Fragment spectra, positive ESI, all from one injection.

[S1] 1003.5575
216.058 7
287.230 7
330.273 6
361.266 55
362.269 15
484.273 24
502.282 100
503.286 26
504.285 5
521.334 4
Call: The ion at 502.282 would be the monomer if this is a proton-bound dimer. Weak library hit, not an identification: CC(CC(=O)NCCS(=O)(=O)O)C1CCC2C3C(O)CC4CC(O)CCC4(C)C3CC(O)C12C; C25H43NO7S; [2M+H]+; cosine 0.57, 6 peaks. RT = 6.8 min

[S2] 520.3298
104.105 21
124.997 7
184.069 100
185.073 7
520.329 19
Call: Tentative composition C26H49NO7P+. The selected precursor is its M+2 isotope peak. RT = 6.8 min

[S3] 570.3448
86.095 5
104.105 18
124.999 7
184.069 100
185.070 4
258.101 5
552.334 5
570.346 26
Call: Tentative composition C30H51NO7P+. The selected precursor is its M+2 isotope peak. RT = 7.0 min

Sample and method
Source given for the study: food metagenome
MS platform: maXis
Sample: extract: ethanol-water; material: food; method: C18 reverse phase, positive ESI, maXis Impact HD
Project: GFOP - Food - Plate1-26;28
